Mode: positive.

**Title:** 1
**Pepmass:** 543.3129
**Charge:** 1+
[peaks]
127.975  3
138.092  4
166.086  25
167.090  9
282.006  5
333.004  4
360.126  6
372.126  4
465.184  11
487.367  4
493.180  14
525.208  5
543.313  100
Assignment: Tentative composition C26H48NaO10+. This scan alone may not settle the call. RT 4.7 min.

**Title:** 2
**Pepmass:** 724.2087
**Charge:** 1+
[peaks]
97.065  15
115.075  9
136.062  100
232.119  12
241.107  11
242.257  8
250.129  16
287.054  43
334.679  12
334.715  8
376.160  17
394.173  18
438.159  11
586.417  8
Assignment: Small ions: 115.075 C6H11O2+, 97.065 C6H9O+. No formula scored well. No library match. RT 4.7 min.

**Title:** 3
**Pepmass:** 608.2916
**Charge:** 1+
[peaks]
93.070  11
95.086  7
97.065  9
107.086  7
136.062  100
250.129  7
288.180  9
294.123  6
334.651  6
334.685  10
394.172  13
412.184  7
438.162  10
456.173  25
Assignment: Ion formula C27H46NO14+; adduct and structure open. This scan alone may not settle the call. RT 4.8 min.

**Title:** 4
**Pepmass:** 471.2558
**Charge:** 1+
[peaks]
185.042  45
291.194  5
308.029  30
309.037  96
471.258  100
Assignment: Tentative composition C22H40NaO9+. This ion alone may not settle the call. RT 4.8 min.

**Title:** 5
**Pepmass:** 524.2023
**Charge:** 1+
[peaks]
138.091  26 [C8H12NO+]
166.086  100 [C9H12NO2+]
283.108  9 [C16H15N2O3+]
327.097  22 [C17H15N2O5+]
339.097  33 [C18H15N2O5+]
341.113  8 [C18H17N2O5+]
359.123  35 [C18H19N2O6+]
371.123  29 [C19H19N2O6+]
418.176  7 [C24H24N3O4+]
446.170  18 [C25H24N3O5+]
464.181  32 [C25H26N3O6+]
474.162  6
492.176  32 [C26H26N3O7+]
524.204  10 [C27H30N3O8+ precursor]
Assignment: Ion C27H30N3O8+, likely [M+H]+ of C27H29N3O8; structure open. (p = 0.83). RT 4.8 min.

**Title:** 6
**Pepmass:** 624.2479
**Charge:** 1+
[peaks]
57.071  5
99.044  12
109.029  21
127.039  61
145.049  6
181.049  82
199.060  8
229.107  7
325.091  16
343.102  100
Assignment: Small ions: 127.039 C6H7O3+, 109.029 C6H5O2+, 99.044 C5H7O2+, 57.071 C4H9+. Candidate ion formulas, none certain: C26H42NO16+ (score 0.49, explains 95%). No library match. RT 4.9 min.

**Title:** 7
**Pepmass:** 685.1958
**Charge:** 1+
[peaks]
109.029  14 [C6H5O2+]
127.039  18 [C6H7O3+]
181.049  100 [C9H9O4+]
343.102  12 [C15H19O9+]
Assignment: Tentative composition C30H37O18+. (p = 0.81). RT 4.9 min.
Chance of each structure: COc1cc2cc(OC)c1OC1OC(COC2=O)C(O)C(O)C1O as [2M+H]+ 9%; COc1cc2cc(OC)c1OC1OC(COC(=O)c3cc(OC)c(c(OC)c3)OC3OC(COC2=O)C(O)C(O)C3O)C(O)C(O)C1O as [M+H]+ 7%; COc1cc(C(=O)OCC2OC(OC3OC(COC(=O)c4cc(OC)c(O)c(OC)c4)C(O)C(O)C3O)C(O)C(O)C2O)cc(OC)c1O as [M+H-H2O]+ (in silico) 5%; none of these 79%

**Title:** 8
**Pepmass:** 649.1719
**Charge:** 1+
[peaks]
307.078  29 [C13H16NaO7+]
365.084  100 [C15H18NaO9+]
383.094  52 [C15H20NaO10+]
649.173  79 [C28H34NaO16+ precursor]
Assignment: Ion C28H34NaO16+, likely [M+Na]+ of C28H34O16; structure open. This ion alone may not settle the call. (p = 0.89). RT 4.9 min.

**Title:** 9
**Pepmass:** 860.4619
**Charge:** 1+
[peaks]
175.148  11 [C13H19+]
187.148  13 [C14H19+]
249.148  19 [C15H21O3+]
259.169  25 [C17H23O2+]
391.299  32 [C28H39O+]
393.315  12 [C28H41O+]
409.309  18 [C28H41O2+]
419.295  30 [C29H39O2+]
437.304  70 [C29H41O3+]
455.315  100 [C29H43O4+]
465.297  14 [C30H41O4+]
473.327  48 [C29H45O5+]
483.309  23 [C30H43O5+]
501.319  31 [C30H45O6+]
Assignment: Tentatively CC1(C)CCC2(C(=O)OC3OC(CO)C(O)C(O)C3O)CCC3(C)C(=CCC4C5(C)CC(O)C(OC6OC(CO)C(O)C(O)C6O)C(C)(C(=O)O)C5CCC43C)C2C1O or a related isomer (C42H66O17, [M+NH4]+). (p = 0.51). RT 5.0 min.
Chance of each structure for C42H66O17 [M+NH4]+: CC1(C)CCC2(C(=O)OC3OC(CO)C(O)C(O)C3O)CCC3(C)C(=CCC4C5(C)CC(O)C(OC6OC(CO)C(O)C(O)C6O)C(C)(C(=O)O)C5CCC43C)C2C1O 8%; CC1CCC2(C(=O)OC3OC(CO)C(O)C(O)C3O)CCC3(C)C(=CCC4C5(C)CC(O)C(O)C(C)(C(=O)OC6OC(CO)C(O)C(O)C6O)C5CCC43C)C2C1(C)O 3%; none of these 89%

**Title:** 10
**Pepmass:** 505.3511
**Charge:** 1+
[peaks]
173.132  42 [C13H17+]
175.148  31 [C13H19+]
177.163  34 [C13H21+]
187.148  85 [C14H19+]
189.163  34 [C14H21+]
201.163  78 [C15H21+]
203.143  46 [C14H19O+]
203.179  81 [C15H23+]
205.158  100 [C14H21O+]
221.153  38 [C14H21O2+]
405.314  44 [C29H41O+]
423.325  40 [C29H43O2+]
451.319  38 [C30H43O3+]
469.330  40 [C30H45O4+]
Assignment: Tentatively Arjungenin, CC1(C)CCC2(C(=O)O)CCC3(C)C(=CCC4C5(C)CC(O)C(O)C(C)(CO)C5CCC43C)C2C1O or a related isomer (C30H48O6, [M+H]+). Likely class: Prenol lipids. (p = 0.58). RT 5.1 min.
Chance of each structure for C30H48O6 [M+H]+: Myrianthic acid, CC1CCC2(C(=O)O)CCC3(C)C(=CCC4C5(C)CC(O)C(O)C(C)(CO)C5CCC43C)C2C1(C)O 15%; Arjungenin, CC1(C)CCC2(C(=O)O)CCC3(C)C(=CCC4C5(C)CC(O)C(O)C(C)(CO)C5CCC43C)C2C1O 10%; 1,2,3,19-Tetrahydroxyurs-12-en-28-oic acid, CC1CCC2(C(=O)O)CCC3(C)C(=CCC4C5(C)C(O)C(O)C(O)C(C)(C)C5CCC43C)C2C1(C)O 4%; none of these 71%

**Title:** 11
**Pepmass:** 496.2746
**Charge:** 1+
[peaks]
81.070  100 [C6H9+]
85.029  40 [C4H5O2+]
95.086  11 [C7H11+]
97.029  8 [C5H5O2+]
127.039  19 [C6H7O3+]
137.132  54 [C10H17+]
145.049  51 [C6H9O4+]
163.060  22 [C6H11O5+]
325.112  4 [C12H21O10+]
Assignment: Tentatively Jasminoside N, CC(C)=CCCC(C)=CCOC1OC(COC2OC(CO)C(O)C(O)C2O)C(O)C(O)C1O or a related isomer (C22H38O11, [M+NH4]+). (p = 0.51). RT 5.1 min.
Chance of each structure for C22H38O11 [M+NH4]+: Jasminoside N, CC(C)=CCCC(C)=CCOC1OC(COC2OC(CO)C(O)C(O)C2O)C(O)C(O)C1O 12%; C=CC(C)(CCC=C(C)C)OC1OC(CO)C(OC2OC(CO)C(O)C(O)C2O)C(O)C1O 9%; CC(C)=CCCC(C)=CCOC1OC(CO)C(OC2OC(CO)C(O)C(O)C2O)C(O)C1O 6%; C=CC(C)(CCC=C(C)C)OC1OC(COC2OC(CO)C(O)C(O)C2O)C(O)C(O)C1O (in silico) 3%; none of these 70%

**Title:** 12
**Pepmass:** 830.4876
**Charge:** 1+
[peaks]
85.029  82 [C4H5O2+]
97.029  18 [C5H5O2+]
127.039  36 [C6H7O3+]
145.049  100 [C6H9O4+]
163.060  34 [C6H11O5+]
187.148  14 [C14H19+]
189.164  16 [C14H21+]
201.163  38 [C15H21+]
203.179  36 [C15H23+]
205.158  69 [C14H21O+]
223.169  17 [C14H23O2+]
407.330  36 [C29H43O+]
425.341  18 [C29H45O2+]
453.336  19 [C30H45O3+]
Assignment: Tentatively CC1(C)CCC2(C(=O)OC3OC(CO)C(O)C(O)C3OC3OC(CO)C(O)C(O)C3O)CCC3(C)C(=CCC4C5(C)CC(O)C(O)C(C)(C)C5CCC43C)C2C1O or a related isomer (C42H68O15, [M+NH4]+). (p = 0.52). RT 5.1 min.
Chance of each structure for C42H68O15 [M+NH4]+: CC1(C)CCC2(C(=O)OC3OC(CO)C(O)C(O)C3OC3OC(CO)C(O)C(O)C3O)CCC3(C)C(=CCC4C5(C)CC(O)C(O)C(C)(C)C5CCC43C)C2C1O 33%; CC1(C)CCC2(C(=O)OC3OC(COC4OC(CO)C(O)C(O)C4O)C(O)C(O)C3O)CCC3(C)C(=CCC4C5(C)CC(O)C(O)C(C)(C)C5CCC43C)C2C1O 3%; none of these 64%

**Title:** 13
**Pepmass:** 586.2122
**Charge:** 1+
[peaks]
107.049  100 [C7H7O+]
121.028  8 [C7H5O2+]
137.162  6
139.039  13 [C7H7O3+]
151.039  8 [C8H7O3+]
227.070  93 [C14H11O3+]
245.080  7 [C14H13O4+]
334.681  13
Assignment: Tentatively Virgaureoside A, O=C(OCc1ccccc1OC1OC(CO)C(O)C(O)C1O)c1ccccc1OC1OC(CO)C(O)C(O)C1O or a related isomer (C26H32O14, [M+NH4]+). Likely class: Organooxygen compounds. (p = 0.53). RT 5.1 min.
Chance of each structure for C26H32O14 [M+NH4]+: Virgaureoside A, O=C(OCc1ccccc1OC1OC(CO)C(O)C(O)C1O)c1ccccc1OC1OC(CO)C(O)C(O)C1O 32%; O=C(OCc1ccccc1OC1OC(CO)C(O)C(O)C1O)c1ccc(OC2OC(CO)C(O)C(O)C2O)cc1 4%; none of these 64%

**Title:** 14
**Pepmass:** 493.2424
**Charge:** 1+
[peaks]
85.029  4 [C4H5O2+]
121.101  4 [C9H13+]
177.054  26 [C10H9O3+]
181.123  2 [C11H17O2+]
193.085  5 [C11H13O3+]
217.085  7 [C13H13O3+]
227.106  4 [C15H15O2+]
245.117  2 [C15H17O3+]
267.173  2 [C19H23O+]
285.184  2 [C19H25O2+]
295.169  6 [C20H23O2+]
313.179  12 [C20H25O3+]
331.190  15 [C20H27O4+]
493.242  100 [C26H37O9+ precursor]
Assignment: Tentative composition C26H37O9+. (p = 0.63). RT 5.2 min.

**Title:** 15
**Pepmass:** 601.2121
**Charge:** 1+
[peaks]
69.034  6 [C4H5O+]
69.070  23 [C5H9+]
81.034  7 [C5H5O+]
85.029  7 [C4H5O2+]
97.029  10 [C5H5O2+]
109.028  20 [C6H5O2+]
127.039  35 [C6H7O3+]
145.050  7 [C6H9O4+]
181.049  100 [C9H9O4+]
241.107  20 [C12H17O5+]
334.678  6
Assignment: Ion C25H38NaO15+, likely [M+Na]+ of C25H38O15; structure open. This scan alone may not settle the call. (p = 0.71). RT 5.2 min.

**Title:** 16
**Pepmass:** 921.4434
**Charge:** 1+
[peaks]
120.135  4
143.124  5
191.089  5
389.104  52 [C14H22NaO11+]
433.094  100 [C15H22NaO13+]
509.766  5
543.135  5 [C23H27O15+]
781.340  7
816.410  6
872.218  6
877.459  9 [C44H70NaO16+]
921.443  85 [C45H70NaO18+ precursor]
Assignment: Tentative composition C45H70NaO18+. (p = 0.65). RT 5.3 min.

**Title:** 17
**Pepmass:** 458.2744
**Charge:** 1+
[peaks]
103.075  5 [C5H11O2+]
131.085  11 [C10H11+]
145.101  6 [C11H13+]
187.148  56 [C14H19+]
192.146  5
193.122  14 [C12H17O2+]
205.158  8 [C14H21O+]
215.142  9 [C15H19O+]
230.174  5 [C12H24NO3+]
233.153  77 [C15H21O2+]
251.164  100 [C15H23O3+]
334.676  6
334.710  8
344.241  8
Assignment: Tentative composition C23H40NO8+. (p = 0.87). RT 5.3 min.

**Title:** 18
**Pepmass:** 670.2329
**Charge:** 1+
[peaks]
99.044  11 [C5H7O2+]
109.029  16 [C6H5O2+]
127.039  55 [C6H7O3+]
131.049  39 [C9H7O+]
149.059  7 [C9H9O2+]
181.049  92 [C9H9O4+]
199.059  9 [C9H11O5+]
275.091  6 [C15H15O5+]
293.101  9 [C15H17O6+]
325.092  17 [C15H17O8+]
343.102  100 [C15H19O9+]
Assignment: Tentative composition C30H40NO16+. (p = 0.79). RT 5.3 min.

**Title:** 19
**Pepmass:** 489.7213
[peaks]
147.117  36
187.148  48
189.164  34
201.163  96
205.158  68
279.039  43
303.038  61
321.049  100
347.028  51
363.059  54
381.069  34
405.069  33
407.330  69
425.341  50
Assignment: Small ions: 147.117 C11H15+. No formula scored well. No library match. RT 5.3 min.

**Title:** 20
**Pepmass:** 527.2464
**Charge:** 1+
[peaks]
245.062  4 [C8H14NaO7+]
279.193  3 [C15H28NaO3+]
289.052  9 [C9H14NaO9+]
347.254  4 [C20H36NaO3+]
423.239  3 [C23H35O7+]
441.246  10 [C21H38NaO8+]
475.429  3
483.256  59 [C23H40NaO9+]
527.245  100 [C24H40NaO11+ precursor]
Assignment: Ion C24H40NaO11+, likely [M+Na]+ of C24H40O11; structure open. (p = 0.74). RT 5.4 min.

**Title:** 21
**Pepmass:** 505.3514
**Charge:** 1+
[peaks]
147.117  39 [C11H15+]
173.132  24 [C13H17+]
177.163  23 [C13H21+]
187.148  51 [C14H19+]
199.148  20 [C15H19+]
201.164  100 [C15H21+]
205.158  57 [C14H21O+]
219.174  30 [C15H23O+]
365.283  22
405.314  31 [C29H41O+]
411.286  32
423.325  56 [C29H43O2+]
451.321  33 [C30H43O3+]
469.331  59 [C30H45O4+]
Assignment: Tentatively Arjungenin, CC1(C)CCC2(C(=O)O)CCC3(C)C(=CCC4C5(C)CC(O)C(O)C(C)(CO)C5CCC43C)C2C1O or a related isomer (C30H48O6, [M+H]+). (p = 0.58). RT 5.4 min.
Chance of each structure for C30H48O6 [M+H]+: Myrianthic acid, CC1CCC2(C(=O)O)CCC3(C)C(=CCC4C5(C)CC(O)C(O)C(C)(CO)C5CCC43C)C2C1(C)O 15%; Arjungenin, CC1(C)CCC2(C(=O)O)CCC3(C)C(=CCC4C5(C)CC(O)C(O)C(C)(CO)C5CCC43C)C2C1O 10%; 1,2,3,19-Tetrahydroxyurs-12-en-28-oic acid, CC1CCC2(C(=O)O)CCC3(C)C(=CCC4C5(C)C(O)C(O)C(O)C(C)(C)C5CCC43C)C2C1(C)O 4%; none of these 71%

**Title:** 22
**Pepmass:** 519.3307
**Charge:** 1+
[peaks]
147.117  38 [C11H15+]
173.132  29 [C13H17+]
175.148  57 [C13H19+]
187.148  80 [C14H19+]
191.143  34 [C13H19O+]
201.163  98 [C15H21+]
219.174  25 [C15H23O+]
373.288  23 [C28H37+]
391.300  59 [C28H39O+]
409.311  61 [C28H41O2+]
419.292  55
437.303  100 [C29H41O3+]
455.314  73 [C29H43O4+]
483.310  33 [C30H43O5+]
Assignment: [M+H]+ of C30H46O7; probably CC1(C)CCC2(C(=O)O)CCC3(C)C(=CCC4C5(C)CC(O)C(O)C(C)(C(=O)O)C5CCC43C)C2C1O or a near isomer. (p = 0.71). RT 5.5 min.

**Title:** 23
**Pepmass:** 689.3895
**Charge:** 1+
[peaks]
119.955  2
127.039  4 [C6H7O3+]
152.963  2
173.117  7 [C9H17O3+]
174.121  3
275.201  4 [C18H27O2+]
276.202  3
299.149  14 [C15H23O6+]
300.152  5
340.184  3
420.247  2
465.333  10 [C29H46NaO3+]
527.334  25 [C30H48NaO6+]
689.385  100 [C36H58NaO11+ precursor]
Assignment: Tentative composition C36H58NaO11+. This scan alone may not settle the call. (p = 0.80). RT 5.5 min.

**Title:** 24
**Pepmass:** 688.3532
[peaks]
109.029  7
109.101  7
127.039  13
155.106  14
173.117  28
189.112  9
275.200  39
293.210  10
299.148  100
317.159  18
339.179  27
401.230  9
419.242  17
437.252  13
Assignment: Candidate ion formulas, none certain: C33H54NO14+ (score 0.64, explains 91%). The first would be C33H50O14 as [M+NH4]+. Under C33H54NO14+: fragments: 437.252 C24H37O7+, 419.242 C24H35O6+, 401.230 C24H33O5+, 339.179 C18H27O6+, 317.159 C15H25O7+, 299.148 C15H23O6+, 293.210 C18H29O3+, 275.200 C18H27O2+, 189.112 C9H17O4+, 173.117 C9H17O3+, 155.106 C9H15O2+, 127.039 C6H7O3+, 109.101 C8H13+, 109.029 C6H5O2+. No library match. RT 5.5 min.

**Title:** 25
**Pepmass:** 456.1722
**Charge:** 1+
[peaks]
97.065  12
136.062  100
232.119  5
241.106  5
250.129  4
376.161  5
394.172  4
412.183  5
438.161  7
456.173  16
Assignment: Small ions: 97.065 C6H9O+. No formula scored well. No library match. RT 5.6 min.

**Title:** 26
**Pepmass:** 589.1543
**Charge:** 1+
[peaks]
97.029  6 [C5H5O2+]
109.028  5 [C6H5O2+]
123.044  10 [C7H7O2+]
127.039  8 [C6H7O3+]
141.054  32 [C7H9O3+]
159.065  22 [C7H11O4+]
287.054  100 [C15H11O6+]
Assignment: Tentative composition C28H29O14+. (p = 0.76). RT 5.6 min.

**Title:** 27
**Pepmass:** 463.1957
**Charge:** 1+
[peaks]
85.029  24 [C4H5O2+]
103.039  22 [C4H7O3+]
151.075  26 [C9H11O2+]
175.075  46 [C11H11O2+]
177.090  29 [C11H13O2+]
189.039  20 [C7H9O6+]
189.091  28 [C12H13O2+]
201.091  51 [C13H13O2+]
243.137  44 [C16H19O2+]
245.152  23 [C16H21O2+]
257.153  100 [C17H21O2+]
323.164  35 [C21H23O3+]
341.175  25 [C21H25O4+]
463.195  19 [C24H31O9+ precursor]
Assignment: Tentative composition C24H31O9+. (p = 0.78). RT 5.6 min.

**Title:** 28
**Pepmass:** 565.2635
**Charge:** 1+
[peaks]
85.029  12 [C4H5O2+]
109.028  8 [C6H5O2+]
127.038  11 [C6H7O3+]
165.090  12 [C10H13O2+]
191.106  19 [C12H15O2+]
205.122  47 [C13H17O2+]
229.122  8 [C15H17O2+]
231.137  6 [C15H19O2+]
243.137  9 [C16H19O2+]
257.153  8 [C17H21O2+]
299.199  100 [C20H27O2+]
317.211  55 [C20H29O3+]
334.705  8
334.741  8
Assignment: Ion C29H41O11+, likely [M+H]+ of C29H40O11; structure open. Likely class: Prenol lipids. (p = 0.88). RT 5.7 min.

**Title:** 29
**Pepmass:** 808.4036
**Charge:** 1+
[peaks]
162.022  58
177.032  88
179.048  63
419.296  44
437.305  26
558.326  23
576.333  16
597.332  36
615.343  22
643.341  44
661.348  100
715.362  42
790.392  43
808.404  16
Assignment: Neutral losses: H2O to 790.392. No formula scored well. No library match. RT 5.7 min.

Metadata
Organism: Thymus praecox
Instrument: Orbitrap Fusion
Run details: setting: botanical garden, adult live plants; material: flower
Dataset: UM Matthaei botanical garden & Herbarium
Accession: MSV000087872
